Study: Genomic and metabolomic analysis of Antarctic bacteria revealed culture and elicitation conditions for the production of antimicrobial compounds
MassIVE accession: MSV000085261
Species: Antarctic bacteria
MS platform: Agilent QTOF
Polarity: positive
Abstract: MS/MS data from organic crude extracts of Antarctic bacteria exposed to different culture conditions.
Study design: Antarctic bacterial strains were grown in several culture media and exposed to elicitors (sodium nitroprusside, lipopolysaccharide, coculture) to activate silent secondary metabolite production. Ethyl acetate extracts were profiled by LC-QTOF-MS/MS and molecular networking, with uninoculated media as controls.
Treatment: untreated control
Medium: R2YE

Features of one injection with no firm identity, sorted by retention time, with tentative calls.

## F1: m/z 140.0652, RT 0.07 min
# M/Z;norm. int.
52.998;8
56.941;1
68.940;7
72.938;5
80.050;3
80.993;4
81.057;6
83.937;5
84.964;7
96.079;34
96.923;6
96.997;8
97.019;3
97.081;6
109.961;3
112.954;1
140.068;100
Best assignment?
Losses from the precursor: C3H9N to 80.993.

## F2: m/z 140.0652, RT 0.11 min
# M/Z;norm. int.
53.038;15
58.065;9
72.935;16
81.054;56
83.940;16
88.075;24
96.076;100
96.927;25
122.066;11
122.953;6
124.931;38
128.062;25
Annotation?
Losses from the precursor: CO2 to 96.076.

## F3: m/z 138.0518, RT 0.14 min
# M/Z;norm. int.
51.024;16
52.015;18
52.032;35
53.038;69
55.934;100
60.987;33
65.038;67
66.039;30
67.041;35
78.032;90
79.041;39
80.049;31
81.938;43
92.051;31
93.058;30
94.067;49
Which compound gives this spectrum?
Tentative composition C5H9NNaO2+. This scan alone may not settle the call.
Peak formulas, by exact mass: 80.049 C5H6N+ (loss of H3NaO2); 78.032 C3H5NNa+ (loss of C2H4O2); 65.038 C5H5+ (loss of H4NNaO2); 53.038 C4H5+ (loss of CH4NNaO2); 52.015 CH3NNa+ (loss of C4H6O2); 51.024 C4H3+ (loss of CH6NNaO2)

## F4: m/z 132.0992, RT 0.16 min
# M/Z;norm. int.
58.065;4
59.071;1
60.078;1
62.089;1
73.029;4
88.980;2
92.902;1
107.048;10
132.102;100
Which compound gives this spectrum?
Small ions: 58.065 C3H8N+.

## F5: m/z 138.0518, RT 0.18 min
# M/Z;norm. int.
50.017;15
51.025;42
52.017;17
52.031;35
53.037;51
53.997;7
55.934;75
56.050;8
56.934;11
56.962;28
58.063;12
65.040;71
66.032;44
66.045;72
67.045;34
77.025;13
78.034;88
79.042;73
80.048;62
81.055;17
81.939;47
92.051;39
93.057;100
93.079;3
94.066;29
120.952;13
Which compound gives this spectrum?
Tentative composition C5H9NNaO2+. This scan alone may not settle the call.
Peak formulas, by exact mass: 78.034 C5H4N+ (loss of H5NaO2); 66.032 C2H5NNa+ (loss of C3H4O2); 65.040 C5H5+ (loss of H4NNaO2); 56.050 C3H6N+ (loss of C2H3NaO2); 53.997 C2NO+ (loss of C3H9NaO)

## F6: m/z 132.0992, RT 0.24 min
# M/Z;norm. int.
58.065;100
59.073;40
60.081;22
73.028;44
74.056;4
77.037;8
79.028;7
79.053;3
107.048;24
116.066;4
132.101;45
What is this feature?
Small ions: 73.028 C3H5O2+, 60.081 C3H10N+, 58.065 C3H8N+.

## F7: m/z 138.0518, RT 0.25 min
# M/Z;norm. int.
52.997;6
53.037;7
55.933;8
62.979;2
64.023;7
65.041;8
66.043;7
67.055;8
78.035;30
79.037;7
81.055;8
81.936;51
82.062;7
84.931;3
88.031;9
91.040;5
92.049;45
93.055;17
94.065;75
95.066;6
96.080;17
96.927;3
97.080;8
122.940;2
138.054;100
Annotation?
Tentative composition C5H9NNaO2+. This scan alone may not settle the call.

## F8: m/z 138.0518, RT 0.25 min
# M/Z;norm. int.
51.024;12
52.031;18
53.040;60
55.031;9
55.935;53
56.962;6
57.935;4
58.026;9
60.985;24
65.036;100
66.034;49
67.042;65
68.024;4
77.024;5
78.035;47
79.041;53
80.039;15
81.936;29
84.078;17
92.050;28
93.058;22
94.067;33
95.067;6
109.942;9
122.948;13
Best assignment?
Tentative composition C5H9NNaO2+. This scan alone may not settle the call.
Peak formulas, by exact mass: 66.034 C4H4N+ (loss of CH5NaO2); 53.040 C4H5+ (loss of CH4NNaO2); 51.024 C4H3+ (loss of CH6NNaO2)

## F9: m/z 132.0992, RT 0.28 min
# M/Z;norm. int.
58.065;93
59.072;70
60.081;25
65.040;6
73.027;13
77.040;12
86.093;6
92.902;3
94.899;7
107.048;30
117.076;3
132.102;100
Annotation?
Losses from the precursor: C3H9N to 73.027. Small ions: 73.027 C3H5O2+, 60.081 C3H10N+, 58.065 C3H8N+.

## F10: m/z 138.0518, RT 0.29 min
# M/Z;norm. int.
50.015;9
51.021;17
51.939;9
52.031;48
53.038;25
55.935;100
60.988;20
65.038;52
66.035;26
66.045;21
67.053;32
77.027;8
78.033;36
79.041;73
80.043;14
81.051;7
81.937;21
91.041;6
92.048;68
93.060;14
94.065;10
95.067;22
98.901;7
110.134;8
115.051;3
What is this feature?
Tentative composition C5H9NNaO2+. This scan alone may not settle the call.
Peak formulas, by exact mass: 92.048 C4H7NNa+ (loss of CH2O2); 78.033 C5H4N+ (loss of H5NaO2); 65.038 C5H5+ (loss of H4NNaO2); 53.038 C4H5+ (loss of CH4NNaO2)

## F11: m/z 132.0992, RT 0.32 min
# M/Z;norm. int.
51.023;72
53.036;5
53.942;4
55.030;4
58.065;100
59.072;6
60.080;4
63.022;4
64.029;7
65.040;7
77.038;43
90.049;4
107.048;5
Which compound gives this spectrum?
C6H14NO2+; most likely C6H13NO2 as [M+H]+. No structure assigned.
Chance of each structure for C6H13NO2 [M+H]+: Alanine betaine, CC(C(=O)[O-])[N+](C)(C)C (10%); other (90%)
Peak formulas, by exact mass: 65.040 C5H5+ (loss of CH9NO2); 63.022 C5H3+ (loss of CH11NO2); 58.065 C3H8N+ (loss of C3H6O2); 51.023 C4H3+ (loss of C2H11NO2)

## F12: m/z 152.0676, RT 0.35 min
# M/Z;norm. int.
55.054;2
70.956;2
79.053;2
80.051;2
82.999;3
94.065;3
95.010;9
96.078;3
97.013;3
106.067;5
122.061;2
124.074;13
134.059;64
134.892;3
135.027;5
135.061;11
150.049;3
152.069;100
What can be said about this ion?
Tentative composition C6H11NNaO2+. This scan alone may not settle the call.

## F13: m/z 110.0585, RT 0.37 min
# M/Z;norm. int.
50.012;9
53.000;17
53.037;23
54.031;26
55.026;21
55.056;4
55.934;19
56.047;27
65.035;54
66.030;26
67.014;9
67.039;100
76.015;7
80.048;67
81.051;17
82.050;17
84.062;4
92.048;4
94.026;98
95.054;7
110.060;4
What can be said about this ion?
Composition C6H8NO+; not identified further. This scan alone may not settle the call. Much of the strong signal is not assigned to this ion.

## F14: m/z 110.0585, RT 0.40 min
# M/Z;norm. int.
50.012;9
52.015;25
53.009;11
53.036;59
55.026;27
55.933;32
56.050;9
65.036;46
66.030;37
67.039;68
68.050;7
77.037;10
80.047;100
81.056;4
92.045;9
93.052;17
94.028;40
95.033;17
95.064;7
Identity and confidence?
Composition C6H8NO+; not identified further. This scan alone may not settle the call. Much of the strong signal is not assigned to this ion.

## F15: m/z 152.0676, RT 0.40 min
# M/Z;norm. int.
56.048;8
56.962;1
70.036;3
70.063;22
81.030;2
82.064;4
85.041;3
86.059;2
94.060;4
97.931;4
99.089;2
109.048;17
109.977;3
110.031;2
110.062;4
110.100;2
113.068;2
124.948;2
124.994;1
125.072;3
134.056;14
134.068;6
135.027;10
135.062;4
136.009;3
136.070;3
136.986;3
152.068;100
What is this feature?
Tentative composition C6H11NNaO2+. This scan alone may not settle the call.

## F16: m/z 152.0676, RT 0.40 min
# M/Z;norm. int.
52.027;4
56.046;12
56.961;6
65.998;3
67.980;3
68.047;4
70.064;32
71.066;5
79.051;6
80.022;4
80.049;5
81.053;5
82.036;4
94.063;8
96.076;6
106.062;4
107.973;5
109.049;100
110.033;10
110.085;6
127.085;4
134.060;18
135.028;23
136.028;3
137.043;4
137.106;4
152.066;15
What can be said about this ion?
C6H11NNaO2+; most likely C6H11NO2 as [M+Na]+. No structure assigned. This scan alone may not settle the call.
Peak formulas, by exact mass: 152.066 C6H11NNaO2+ precursor; 106.062 C5H9NNa+ (loss of CH2O2); 94.063 C4H9NNa+ (loss of C2H2O2); 80.049 C5H6N+ (loss of CH5NaO2); 70.064 C4H8N+ (loss of C2H3NaO2)

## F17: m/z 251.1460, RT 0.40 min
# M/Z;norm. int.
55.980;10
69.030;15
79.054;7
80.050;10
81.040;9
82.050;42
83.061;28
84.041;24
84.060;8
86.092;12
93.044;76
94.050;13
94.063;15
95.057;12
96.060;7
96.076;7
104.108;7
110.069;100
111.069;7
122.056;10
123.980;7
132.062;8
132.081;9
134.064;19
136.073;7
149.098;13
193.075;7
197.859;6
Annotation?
Small ions: 104.108 C5H14NO+, 80.050 C5H6N+.

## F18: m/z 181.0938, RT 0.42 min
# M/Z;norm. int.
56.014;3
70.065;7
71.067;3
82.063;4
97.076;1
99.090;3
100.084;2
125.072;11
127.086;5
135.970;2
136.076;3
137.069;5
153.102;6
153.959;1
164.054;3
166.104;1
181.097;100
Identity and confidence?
Small ions: 99.090 C5H11N2+, 97.076 C5H9N2+, 70.065 C4H8N+. Possible markers: 70.065 (proline immonium).

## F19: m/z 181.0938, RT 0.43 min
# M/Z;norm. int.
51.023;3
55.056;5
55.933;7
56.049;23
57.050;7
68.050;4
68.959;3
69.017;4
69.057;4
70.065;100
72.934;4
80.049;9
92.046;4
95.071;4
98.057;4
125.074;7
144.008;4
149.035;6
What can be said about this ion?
Small ions: 70.065 C4H8N+, 56.049 C3H6N+. Possible markers: 70.065 (proline immonium).
